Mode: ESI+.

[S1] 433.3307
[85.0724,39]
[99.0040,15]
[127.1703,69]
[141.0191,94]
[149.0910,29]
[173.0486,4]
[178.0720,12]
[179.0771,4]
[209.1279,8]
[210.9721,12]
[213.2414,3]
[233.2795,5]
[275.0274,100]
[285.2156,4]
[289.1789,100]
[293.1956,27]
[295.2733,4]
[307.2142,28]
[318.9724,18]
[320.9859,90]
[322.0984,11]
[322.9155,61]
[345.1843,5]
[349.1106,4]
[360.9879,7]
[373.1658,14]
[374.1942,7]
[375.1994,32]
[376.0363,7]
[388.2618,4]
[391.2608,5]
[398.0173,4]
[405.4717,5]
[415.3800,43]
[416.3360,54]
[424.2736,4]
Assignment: Tentative composition C27H45O4+. Some main peaks are unassigned, so the spectrum may be mixed. Observed at 83.1 min.

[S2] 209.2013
[100.1119,5] [C6H14N+]
[139.1232,2] [C8H15N2+ (C5H10 lost)]
[153.1387,1] [C9H17N2+ (C4H8 lost)]
[182.1905,3] [C12H24N+ (HCN lost)]
[209.2012,100] [C13H25N2+ (precursor)]
Assignment: Ion C13H25N2+, likely [M+H]+ of C13H24N2; structure open. (p = 0.82). Observed at 83.1 min.

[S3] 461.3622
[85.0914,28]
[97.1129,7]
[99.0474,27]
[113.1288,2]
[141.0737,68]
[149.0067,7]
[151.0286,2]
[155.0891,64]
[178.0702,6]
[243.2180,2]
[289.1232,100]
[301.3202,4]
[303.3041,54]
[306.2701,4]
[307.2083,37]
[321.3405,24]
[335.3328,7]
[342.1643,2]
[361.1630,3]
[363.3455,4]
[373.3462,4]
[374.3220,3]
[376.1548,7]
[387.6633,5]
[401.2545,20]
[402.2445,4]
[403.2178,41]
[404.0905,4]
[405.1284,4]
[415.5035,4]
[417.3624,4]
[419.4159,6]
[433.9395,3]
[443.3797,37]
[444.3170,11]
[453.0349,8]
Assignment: Ion formula C29H49O4+; adduct and structure open. This scan alone may not settle the call. Some main peaks are unassigned, so the spectrum may be mixed. Observed at 83.3 min.

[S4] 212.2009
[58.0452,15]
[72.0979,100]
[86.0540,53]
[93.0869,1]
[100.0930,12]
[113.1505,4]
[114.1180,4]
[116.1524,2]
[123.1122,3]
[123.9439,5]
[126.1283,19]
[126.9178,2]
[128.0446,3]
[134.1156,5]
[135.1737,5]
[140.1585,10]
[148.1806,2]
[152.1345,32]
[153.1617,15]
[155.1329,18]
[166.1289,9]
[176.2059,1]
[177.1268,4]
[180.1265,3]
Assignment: Tentative composition C13H26NO+. This scan alone may not settle the call. Some main peaks are unassigned, so the spectrum may be mixed. Observed at 83.3 min.

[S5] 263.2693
[132.1384,100] [C7H18NO+]
[146.1540,2]
[179.0267,2]
[205.0065,4]
[220.9754,7]
[222.9770,22]
Assignment: Tentative composition C14H35N2O2+. (p = 0.81). Observed at 83.5 min.

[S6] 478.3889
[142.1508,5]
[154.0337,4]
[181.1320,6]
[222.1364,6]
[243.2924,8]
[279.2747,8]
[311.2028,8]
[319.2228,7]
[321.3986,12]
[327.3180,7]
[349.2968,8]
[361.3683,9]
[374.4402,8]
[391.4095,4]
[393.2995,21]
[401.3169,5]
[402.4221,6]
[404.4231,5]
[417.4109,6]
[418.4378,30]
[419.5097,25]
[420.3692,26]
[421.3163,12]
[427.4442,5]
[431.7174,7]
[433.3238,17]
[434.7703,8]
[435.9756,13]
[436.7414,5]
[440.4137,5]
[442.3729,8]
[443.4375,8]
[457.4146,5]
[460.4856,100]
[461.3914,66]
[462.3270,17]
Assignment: Tentative composition C29H52NO4+. Some main peaks are unassigned, so the spectrum may be mixed. Observed at 83.5 min.

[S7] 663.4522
[439.2027,13] [C26H32O4P+]
[495.2655,100] [C30H40O4P+]
[551.3285,66] [C34H48O4P+]
[607.3904,19] [C38H56O4P+ (C4H8 lost)]
[663.4530,2] [C42H64O4P+ (precursor)]
Assignment: [M+H]+ of C42H63O4P, probably Tris(2,4-di-tert-butylphenyl)phosphate, CC(C)(C)c1ccc(OP(=O)(Oc2ccc(C(C)(C)C)cc2C(C)(C)C)Oc2ccc(C(C)(C)C)cc2C(C)(C)C)c(C(C)(C)C)c1. (p = 0.80). Observed at 83.5 min.
Candidates for C42H63O4P [M+H]+, with the chance of each: Tris(2,4-di-tert-butylphenyl)phosphate, CC(C)(C)c1ccc(OP(=O)(Oc2ccc(C(C)(C)C)cc2C(C)(C)C)Oc2ccc(C(C)(C)C)cc2C(C)(C)C)c(C(C)(C)C)c1: 0.80; tris(3,5-ditert-butylphenyl) phosphate, CC(C)(C)c1cc(OP(=O)(Oc2cc(C(C)(C)C)cc(C(C)(C)C)c2)Oc2cc(C(C)(C)C)cc(C(C)(C)C)c2)cc(C(C)(C)C)c1: 0.04; something else: 0.16

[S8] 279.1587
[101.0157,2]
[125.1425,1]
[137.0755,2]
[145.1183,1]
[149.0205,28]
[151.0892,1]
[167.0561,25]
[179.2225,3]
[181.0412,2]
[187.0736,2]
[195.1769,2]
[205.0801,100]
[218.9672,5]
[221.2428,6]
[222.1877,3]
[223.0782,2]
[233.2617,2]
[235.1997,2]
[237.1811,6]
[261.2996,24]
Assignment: Ion C16H23O4+, likely [M+H]+ of C16H22O4; structure open. Some main peaks are unassigned, so the spectrum may be mixed. Observed at 83.6 min.

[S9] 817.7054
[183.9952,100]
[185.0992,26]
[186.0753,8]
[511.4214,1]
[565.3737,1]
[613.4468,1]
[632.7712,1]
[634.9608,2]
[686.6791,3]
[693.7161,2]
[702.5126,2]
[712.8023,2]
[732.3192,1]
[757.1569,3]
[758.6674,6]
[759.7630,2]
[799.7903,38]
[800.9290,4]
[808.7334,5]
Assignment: Tentative composition C47H96N2O6P+. What was isolated is the M+2 isotope of that ion. Observed at 83.7 min.

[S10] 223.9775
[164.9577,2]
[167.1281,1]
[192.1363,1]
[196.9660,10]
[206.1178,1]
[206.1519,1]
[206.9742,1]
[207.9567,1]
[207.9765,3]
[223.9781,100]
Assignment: Reads as inorganic or metal-containing ion. (p = 0.80). Observed at 83.7 min.

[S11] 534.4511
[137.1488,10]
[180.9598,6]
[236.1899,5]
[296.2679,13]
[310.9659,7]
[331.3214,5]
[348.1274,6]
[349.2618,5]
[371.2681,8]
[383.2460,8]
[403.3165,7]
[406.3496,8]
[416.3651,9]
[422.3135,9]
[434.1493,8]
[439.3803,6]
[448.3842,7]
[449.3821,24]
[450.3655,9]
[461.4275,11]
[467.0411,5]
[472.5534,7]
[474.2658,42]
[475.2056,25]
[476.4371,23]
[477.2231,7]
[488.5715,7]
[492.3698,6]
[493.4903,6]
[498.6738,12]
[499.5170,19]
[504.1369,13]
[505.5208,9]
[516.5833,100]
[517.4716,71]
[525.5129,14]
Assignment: Tentative composition C33H60NO4+. This scan alone may not settle the call. Observed at 83.8 min.

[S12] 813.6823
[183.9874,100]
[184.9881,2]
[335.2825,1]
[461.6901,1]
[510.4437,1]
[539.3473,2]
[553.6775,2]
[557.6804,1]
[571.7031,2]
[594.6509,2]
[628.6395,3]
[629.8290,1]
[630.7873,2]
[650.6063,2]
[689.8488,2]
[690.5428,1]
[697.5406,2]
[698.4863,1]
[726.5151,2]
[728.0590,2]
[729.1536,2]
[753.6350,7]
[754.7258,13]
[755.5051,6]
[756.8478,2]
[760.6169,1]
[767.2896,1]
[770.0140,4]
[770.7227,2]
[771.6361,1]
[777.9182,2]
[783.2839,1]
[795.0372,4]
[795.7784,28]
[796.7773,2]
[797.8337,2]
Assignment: Tentative composition C47H94N2O6P+. This scan alone may not settle the call. Observed at 83.9 min.

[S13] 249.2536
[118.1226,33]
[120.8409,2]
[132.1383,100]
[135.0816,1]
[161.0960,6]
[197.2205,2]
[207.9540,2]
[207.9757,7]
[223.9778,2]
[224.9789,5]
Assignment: Low-mass fragments fit 132.1383 C7H18NO+, 118.1226 C6H16NO+. Observed at 83.9 min.

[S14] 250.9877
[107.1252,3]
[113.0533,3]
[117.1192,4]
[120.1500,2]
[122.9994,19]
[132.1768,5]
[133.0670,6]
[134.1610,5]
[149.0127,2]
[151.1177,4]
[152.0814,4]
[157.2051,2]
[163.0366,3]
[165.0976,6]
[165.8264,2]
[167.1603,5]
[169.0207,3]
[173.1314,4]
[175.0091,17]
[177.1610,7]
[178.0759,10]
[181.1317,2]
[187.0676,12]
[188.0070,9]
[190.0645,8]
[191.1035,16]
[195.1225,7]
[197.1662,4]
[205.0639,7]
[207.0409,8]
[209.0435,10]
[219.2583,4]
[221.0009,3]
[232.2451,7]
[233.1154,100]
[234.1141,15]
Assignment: Reads as inorganic or metal-containing ion. This scan alone may not settle the call. (p = 0.78). Observed at 83.9 min.

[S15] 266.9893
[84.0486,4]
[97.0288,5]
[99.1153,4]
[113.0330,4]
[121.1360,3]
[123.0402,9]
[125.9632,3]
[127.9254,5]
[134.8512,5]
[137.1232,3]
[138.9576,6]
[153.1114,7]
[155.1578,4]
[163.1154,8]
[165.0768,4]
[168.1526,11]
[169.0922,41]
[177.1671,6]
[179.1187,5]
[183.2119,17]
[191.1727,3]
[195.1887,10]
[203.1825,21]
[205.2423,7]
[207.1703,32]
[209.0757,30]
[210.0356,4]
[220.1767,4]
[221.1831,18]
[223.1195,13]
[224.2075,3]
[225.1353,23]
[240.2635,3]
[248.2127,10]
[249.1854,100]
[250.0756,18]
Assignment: Reads as inorganic or metal-containing ion. This scan alone may not settle the call. (p = 0.78). Observed at 84.1 min.

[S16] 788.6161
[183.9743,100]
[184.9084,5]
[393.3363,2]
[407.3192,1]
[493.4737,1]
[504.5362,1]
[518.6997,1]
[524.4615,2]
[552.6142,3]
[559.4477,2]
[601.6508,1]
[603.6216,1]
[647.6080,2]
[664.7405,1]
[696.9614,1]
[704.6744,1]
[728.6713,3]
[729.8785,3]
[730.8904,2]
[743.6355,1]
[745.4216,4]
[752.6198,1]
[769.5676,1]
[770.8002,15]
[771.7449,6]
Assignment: Tentative composition C44H87NO8P+. Some main peaks are unassigned, so the spectrum may be mixed. Observed at 84.1 min.

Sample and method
Species: Homo sapiens
Mass spectrometer: LTQ Orbitrap Velos
Sample metadata: treatment: mock infection (no virus); material: primary lung fibroblasts; time: 0 h; method: lipidomics LC-MS/MS, positive mode, HSS T3, LTQ Orbitrap Velos
Dataset: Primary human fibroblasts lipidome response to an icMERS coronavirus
